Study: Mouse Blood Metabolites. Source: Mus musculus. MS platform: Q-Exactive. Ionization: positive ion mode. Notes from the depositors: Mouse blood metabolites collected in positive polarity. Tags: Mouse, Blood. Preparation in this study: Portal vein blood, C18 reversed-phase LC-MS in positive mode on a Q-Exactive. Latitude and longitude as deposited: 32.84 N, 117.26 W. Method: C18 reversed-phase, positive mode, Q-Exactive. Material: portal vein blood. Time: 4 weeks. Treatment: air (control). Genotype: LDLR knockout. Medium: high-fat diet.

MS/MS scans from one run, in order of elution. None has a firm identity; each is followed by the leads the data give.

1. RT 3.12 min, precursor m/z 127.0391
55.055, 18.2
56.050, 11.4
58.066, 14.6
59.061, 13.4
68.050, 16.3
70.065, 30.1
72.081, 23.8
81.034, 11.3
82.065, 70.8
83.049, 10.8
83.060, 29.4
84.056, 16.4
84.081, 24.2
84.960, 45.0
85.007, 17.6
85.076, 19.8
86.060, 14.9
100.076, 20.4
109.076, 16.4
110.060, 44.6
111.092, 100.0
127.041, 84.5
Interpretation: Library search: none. No formula scored well. Neutral losses: CO2 to 83.049, CH2O2 to 81.034. Fragments with one fitting formula: 55.055 C4H7+.

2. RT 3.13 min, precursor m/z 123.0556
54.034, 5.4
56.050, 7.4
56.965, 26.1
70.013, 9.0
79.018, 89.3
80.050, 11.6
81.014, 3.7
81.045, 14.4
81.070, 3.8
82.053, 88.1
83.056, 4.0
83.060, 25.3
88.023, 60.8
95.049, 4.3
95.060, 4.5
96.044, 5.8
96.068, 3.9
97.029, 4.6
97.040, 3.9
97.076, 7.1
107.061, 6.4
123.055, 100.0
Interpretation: Tentatively Nicotinamide, NC(=O)c1cccnc1 (C6H6N2O, [M+H]+). Class: Pyridines and derivatives.
Chance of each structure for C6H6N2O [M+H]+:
  Nicotinamide, NC(=O)c1cccnc1, p=59%
  5H-imidazo[2,1-b][1,3]oxazine, C1=COc2nccn2C1, p=7%
  4-imino-1-azabicyclo[3.2.0]hept-2-en-7-one, N=C1C=CN2C(=O)CC12, p=4%
  4H-pyrrolo[1,2-e][1,2,5]oxadiazine, C1=NOc2cccn2C1, p=4%
  Isonicotinamide, NC(=O)c1ccncc1, p=3%
  other, p=23%
Assigned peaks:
  123.055 = precursor
  97.040 = C4H5N2O+
  96.044 = C5H6NO+
  95.060 = C5H7N2+
  81.045 = C4H5N2+
  80.050 = C5H6N+
  79.018 = C5H3O+
  56.050 = C3H6N+
  54.034 = C3H4N+

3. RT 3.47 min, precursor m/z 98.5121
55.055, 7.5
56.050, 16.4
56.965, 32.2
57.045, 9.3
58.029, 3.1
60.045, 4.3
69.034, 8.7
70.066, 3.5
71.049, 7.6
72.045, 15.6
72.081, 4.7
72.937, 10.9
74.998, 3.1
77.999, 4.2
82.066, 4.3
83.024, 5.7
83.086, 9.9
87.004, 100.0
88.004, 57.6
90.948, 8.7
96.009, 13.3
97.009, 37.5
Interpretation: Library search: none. No formula scored well.

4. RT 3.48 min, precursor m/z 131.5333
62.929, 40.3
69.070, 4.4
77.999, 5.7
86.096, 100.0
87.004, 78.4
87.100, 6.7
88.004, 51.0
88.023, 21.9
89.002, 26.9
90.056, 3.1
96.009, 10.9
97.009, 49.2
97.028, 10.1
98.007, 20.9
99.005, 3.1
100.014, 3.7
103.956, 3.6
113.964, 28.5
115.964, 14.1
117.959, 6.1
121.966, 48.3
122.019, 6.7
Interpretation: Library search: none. No formula scored well.

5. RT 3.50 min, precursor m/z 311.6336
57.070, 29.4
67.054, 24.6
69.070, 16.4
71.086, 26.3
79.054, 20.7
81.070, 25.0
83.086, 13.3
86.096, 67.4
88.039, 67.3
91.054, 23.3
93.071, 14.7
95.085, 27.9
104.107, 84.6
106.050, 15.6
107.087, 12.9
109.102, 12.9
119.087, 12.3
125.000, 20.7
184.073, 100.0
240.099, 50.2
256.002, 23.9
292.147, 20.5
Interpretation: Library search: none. No formula scored well. Fragments with one fitting formula: 109.102 C8H13+, 107.087 C8H11+, 106.050 C3H8NO3+, 104.107 C5H14NO+, 95.085 C7H11+, 93.071 C7H9+, 91.054 C7H7+, 88.039 C3H6NO2+, 86.096 C5H12N+, 83.086 C6H11+, 81.070 C6H9+, 79.054 C6H7+, 71.086 C5H11+, 69.070 C5H9+, 67.054 C5H7+, 57.070 C4H9+.

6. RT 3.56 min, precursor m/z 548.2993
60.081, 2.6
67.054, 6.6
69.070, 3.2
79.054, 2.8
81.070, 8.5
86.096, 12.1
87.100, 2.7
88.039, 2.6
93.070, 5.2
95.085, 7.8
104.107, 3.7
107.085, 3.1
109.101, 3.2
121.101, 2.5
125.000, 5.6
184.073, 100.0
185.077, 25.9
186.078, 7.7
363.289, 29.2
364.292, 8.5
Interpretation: Tentatively the lipid LPS 20:3 (C26H46NO9P, [M+H]+).
Assigned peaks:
  363.289 = C23H39O3+
  184.073 = C5H15NO4P+
  125.000 = C2H6O4P+
  95.085 = C7H11+
  93.070 = C7H9+
  86.096 = C5H12N+
  81.070 = C6H9+
  67.054 = C5H7+

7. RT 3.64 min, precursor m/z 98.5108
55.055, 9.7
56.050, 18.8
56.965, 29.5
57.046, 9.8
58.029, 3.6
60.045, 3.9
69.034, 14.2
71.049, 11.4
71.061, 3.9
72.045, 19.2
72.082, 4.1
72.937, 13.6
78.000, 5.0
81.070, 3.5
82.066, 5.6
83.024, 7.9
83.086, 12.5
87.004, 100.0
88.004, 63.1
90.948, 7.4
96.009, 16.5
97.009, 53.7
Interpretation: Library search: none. No formula scored well.

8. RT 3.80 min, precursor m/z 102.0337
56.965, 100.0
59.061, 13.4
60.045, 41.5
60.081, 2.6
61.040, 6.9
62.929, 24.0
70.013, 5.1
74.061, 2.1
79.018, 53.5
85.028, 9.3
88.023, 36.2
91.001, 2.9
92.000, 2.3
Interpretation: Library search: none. No formula scored well.

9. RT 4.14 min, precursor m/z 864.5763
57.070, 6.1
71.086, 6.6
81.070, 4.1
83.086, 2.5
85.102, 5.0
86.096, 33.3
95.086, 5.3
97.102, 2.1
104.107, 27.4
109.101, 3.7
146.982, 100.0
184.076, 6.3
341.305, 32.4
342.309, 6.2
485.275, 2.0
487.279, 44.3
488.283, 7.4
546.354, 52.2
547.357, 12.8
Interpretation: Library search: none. No formula scored well. Fragments with one fitting formula: 104.107 C5H14NO+, 95.086 C7H11+, 86.096 C5H12N+, 71.086 C5H11+, 57.070 C4H9+.

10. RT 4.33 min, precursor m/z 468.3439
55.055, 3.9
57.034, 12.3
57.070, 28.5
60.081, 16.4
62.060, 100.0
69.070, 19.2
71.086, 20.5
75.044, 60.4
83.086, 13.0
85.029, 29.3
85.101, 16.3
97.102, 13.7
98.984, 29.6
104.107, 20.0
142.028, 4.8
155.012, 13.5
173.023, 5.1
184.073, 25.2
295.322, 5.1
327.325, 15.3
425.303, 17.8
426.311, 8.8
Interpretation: Composition C23H51NO6P+; not identified further. Class: Glycerophospholipids. This scan alone may not settle the call.
Assigned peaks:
  425.303 = C21H46O6P+
  327.325 = C21H43O2+
  184.073 = C5H15NO4P+
  104.107 = C5H14NO+
  98.984 = H4O4P+
  97.102 = C7H13+
  85.101 = C6H13+
  85.029 = C4H5O2+
  83.086 = C6H11+
  75.044 = C3H7O2+
  71.086 = C5H11+
  69.070 = C5H9+
  62.060 = C2H8NO+
  60.081 = C3H10N+
  57.070 = C4H9+
  57.034 = C3H5O+

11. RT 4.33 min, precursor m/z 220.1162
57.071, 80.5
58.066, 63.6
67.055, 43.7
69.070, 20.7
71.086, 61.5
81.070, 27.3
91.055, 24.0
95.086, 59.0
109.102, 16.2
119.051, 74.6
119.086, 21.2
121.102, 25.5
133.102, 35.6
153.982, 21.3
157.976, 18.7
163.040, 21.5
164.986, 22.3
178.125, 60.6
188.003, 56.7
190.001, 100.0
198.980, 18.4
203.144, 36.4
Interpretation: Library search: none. No formula scored well. Fragments with one fitting formula: 133.102 C10H13+, 121.102 C9H13+, 119.086 C9H11+, 109.102 C8H13+, 95.086 C7H11+, 91.055 C7H7+, 81.070 C6H9+, 69.070 C5H9+, 67.055 C5H7+, 58.066 C3H8N+, 57.071 C4H9+.

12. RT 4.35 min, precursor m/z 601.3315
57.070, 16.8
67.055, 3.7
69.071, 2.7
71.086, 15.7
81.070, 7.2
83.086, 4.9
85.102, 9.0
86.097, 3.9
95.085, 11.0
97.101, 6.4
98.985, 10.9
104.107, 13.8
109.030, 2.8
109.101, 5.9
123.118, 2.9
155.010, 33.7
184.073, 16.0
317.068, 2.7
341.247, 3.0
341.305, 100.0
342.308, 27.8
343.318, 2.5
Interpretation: Likely the lipid LPI 18:0 (C27H53O12P, [M+H]+).
Assigned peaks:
  341.305 = C21H41O3+
  184.073 = C9H12O4+•
  155.010 = C3H8O5P+
  109.101 = C8H13+
  98.985 = H4O4P+
  97.101 = C7H13+
  95.085 = C7H11+
  85.102 = C6H13+
  83.086 = C6H11+
  81.070 = C6H9+
  71.086 = C5H11+
  57.070 = C4H9+

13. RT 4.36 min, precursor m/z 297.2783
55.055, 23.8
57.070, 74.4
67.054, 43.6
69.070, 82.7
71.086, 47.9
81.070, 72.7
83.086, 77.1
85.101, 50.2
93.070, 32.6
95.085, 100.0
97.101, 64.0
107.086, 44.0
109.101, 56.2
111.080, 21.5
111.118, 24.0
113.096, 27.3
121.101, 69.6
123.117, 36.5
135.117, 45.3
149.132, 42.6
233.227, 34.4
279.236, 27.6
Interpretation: Tentatively the lipid FA 18:1 methyl ester (C19H36O2, [M+H]+).
Assigned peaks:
  233.227 = C17H29+
  149.132 = C11H17+
  135.117 = C10H15+
  123.117 = C9H15+
  121.101 = C9H13+
  113.096 = C7H13O+
  111.118 = C8H15+
  111.080 = C7H11O+
  109.101 = C8H13+
  107.086 = C8H11+
  97.101 = C7H13+
  95.085 = C7H11+
  93.070 = C7H9+
  85.101 = C6H13+
  83.086 = C6H11+
  81.070 = C6H9+
  71.086 = C5H11+
  69.070 = C5H9+
  67.054 = C5H7+
  57.070 = C4H9+
  55.055 = C4H7+

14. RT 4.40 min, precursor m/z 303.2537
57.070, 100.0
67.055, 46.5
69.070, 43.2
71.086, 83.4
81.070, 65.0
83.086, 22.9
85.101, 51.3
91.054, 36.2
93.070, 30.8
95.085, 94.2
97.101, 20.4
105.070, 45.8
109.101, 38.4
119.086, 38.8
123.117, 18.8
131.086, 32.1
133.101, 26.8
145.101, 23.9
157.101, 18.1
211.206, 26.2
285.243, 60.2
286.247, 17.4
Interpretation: Likely formula C17H34O4 ([M+H]+, ion C17H35O4+). Class: Glycerolipids.
Assigned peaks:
  285.243 = C17H33O3+
  211.206 = C14H27O+
  145.101 = C11H13+
  133.101 = C10H13+
  131.086 = C10H11+
  123.117 = C9H15+
  119.086 = C9H11+
  109.101 = C8H13+
  105.070 = C8H9+
  97.101 = C7H13+
  95.085 = C7H11+
  93.070 = C7H9+
  91.054 = C7H7+
  85.101 = C6H13+
  83.086 = C6H11+
  81.070 = C6H9+
  71.086 = C5H11+
  69.070 = C5H9+
  67.055 = C5H7+
  57.070 = C4H9+

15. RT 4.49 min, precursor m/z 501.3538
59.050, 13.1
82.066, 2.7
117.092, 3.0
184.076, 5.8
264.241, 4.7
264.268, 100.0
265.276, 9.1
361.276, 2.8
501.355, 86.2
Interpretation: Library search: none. Candidate ion formulas, none certain: C26H49N2O7+ (score 0.21, explains 88%). Fragments with one fitting formula: 59.050 C3H7O+.

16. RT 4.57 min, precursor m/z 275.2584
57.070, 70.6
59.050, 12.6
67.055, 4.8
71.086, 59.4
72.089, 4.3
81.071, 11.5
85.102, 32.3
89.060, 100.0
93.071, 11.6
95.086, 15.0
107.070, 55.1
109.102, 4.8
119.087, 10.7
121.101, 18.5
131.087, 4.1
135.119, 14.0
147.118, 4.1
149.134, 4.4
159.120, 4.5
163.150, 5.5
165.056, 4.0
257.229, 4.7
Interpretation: Likely 2-(2-dodecoxyethoxy)ethanol, CCCCCCCCCCCCOCCOCCO or a close isomer (C16H34O3, [M+H]+). Class: Organooxygen compounds.
Chance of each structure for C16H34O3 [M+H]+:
  2-(2-dodecoxyethoxy)ethanol, CCCCCCCCCCCCOCCOCCO, p=74%
  other, p=26%
Assigned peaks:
  121.101 = C9H13+
  109.102 = C8H13+
  107.070 = C4H11O3+
  95.086 = C7H11+
  93.071 = C7H9+
  85.102 = C6H13+
  81.071 = C6H9+
  71.086 = C5H11+
  67.055 = C5H7+
  59.050 = C3H7O+
  57.070 = C4H9+

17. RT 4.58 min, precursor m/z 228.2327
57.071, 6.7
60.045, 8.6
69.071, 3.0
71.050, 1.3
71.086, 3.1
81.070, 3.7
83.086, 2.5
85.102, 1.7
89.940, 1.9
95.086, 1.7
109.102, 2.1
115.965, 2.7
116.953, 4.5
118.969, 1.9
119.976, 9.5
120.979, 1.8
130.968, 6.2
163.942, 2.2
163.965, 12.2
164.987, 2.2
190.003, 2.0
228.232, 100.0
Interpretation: Reads as inorganic or metal-containing ion. This scan alone may not settle the call.

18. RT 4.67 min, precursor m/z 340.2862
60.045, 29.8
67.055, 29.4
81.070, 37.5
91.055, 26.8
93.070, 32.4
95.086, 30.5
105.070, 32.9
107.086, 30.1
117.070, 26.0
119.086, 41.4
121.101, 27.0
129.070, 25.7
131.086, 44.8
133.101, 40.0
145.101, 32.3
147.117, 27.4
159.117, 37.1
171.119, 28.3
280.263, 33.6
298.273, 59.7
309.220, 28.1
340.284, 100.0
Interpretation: Tentative composition C20H38NO3+.
Assigned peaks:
  340.284 = precursor
  298.273 = C18H36NO2+
  280.263 = C18H34NO+
  159.117 = C12H15+
  147.117 = C11H15+
  145.101 = C11H13+
  133.101 = C10H13+
  131.086 = C10H11+
  129.070 = C10H9+
  121.101 = C9H13+
  119.086 = C9H11+
  117.070 = C9H9+
  107.086 = C8H11+
  105.070 = C8H9+
  95.086 = C7H11+
  93.070 = C7H9+
  91.055 = C7H7+
  81.070 = C6H9+
  67.055 = C5H7+
  60.045 = C2H6NO+

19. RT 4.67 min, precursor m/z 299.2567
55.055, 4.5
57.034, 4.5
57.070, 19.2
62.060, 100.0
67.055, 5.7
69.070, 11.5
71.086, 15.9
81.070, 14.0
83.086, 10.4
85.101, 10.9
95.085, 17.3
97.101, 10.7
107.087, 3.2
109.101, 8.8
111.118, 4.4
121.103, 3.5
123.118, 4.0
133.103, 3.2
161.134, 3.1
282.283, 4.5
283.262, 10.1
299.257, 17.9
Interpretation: Composition C18H35O3+; not identified further.

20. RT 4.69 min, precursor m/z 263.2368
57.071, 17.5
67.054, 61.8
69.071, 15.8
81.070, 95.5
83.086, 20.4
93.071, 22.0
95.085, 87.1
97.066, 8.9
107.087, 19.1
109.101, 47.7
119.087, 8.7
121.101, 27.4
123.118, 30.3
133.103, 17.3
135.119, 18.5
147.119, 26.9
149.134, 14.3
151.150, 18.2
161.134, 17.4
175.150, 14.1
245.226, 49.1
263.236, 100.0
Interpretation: Composition C18H31O+; not identified further. Class: Fatty Acyls.
Assigned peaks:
  263.236 = precursor
  245.226 = C18H29+
  121.101 = C9H13+
  109.101 = C8H13+
  97.066 = C6H9O+
  95.085 = C7H11+
  93.071 = C7H9+
  83.086 = C6H11+
  81.070 = C6H9+
  69.071 = C5H9+
  67.054 = C5H7+
  57.071 = C4H9+

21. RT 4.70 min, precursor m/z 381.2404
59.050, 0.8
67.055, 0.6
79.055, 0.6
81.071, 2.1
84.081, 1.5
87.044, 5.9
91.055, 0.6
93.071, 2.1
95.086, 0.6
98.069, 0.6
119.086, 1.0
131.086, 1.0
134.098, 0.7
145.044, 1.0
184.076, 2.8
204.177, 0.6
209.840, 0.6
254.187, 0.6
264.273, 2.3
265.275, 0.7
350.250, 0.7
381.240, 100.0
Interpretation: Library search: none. No formula scored well. Fragments with one fitting formula: 134.098 C9H12N+, 131.086 C10H11+, 119.086 C9H11+, 95.086 C7H11+, 93.071 C7H9+, 91.055 C7H7+, 87.044 C4H7O2+, 84.081 C5H10N+, 81.071 C6H9+, 79.055 C6H7+, 67.055 C5H7+, 59.050 C3H7O+.

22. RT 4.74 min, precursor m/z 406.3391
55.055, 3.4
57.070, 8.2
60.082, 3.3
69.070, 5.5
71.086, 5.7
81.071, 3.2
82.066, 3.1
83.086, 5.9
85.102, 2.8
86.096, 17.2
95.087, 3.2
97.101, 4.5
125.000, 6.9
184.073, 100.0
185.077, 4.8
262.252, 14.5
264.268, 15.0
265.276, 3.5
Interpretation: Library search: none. No formula scored well. Fragments with one fitting formula: 86.096 C5H12N+, 83.086 C6H11+, 71.086 C5H11+, 69.070 C5H9+, 57.070 C4H9+.
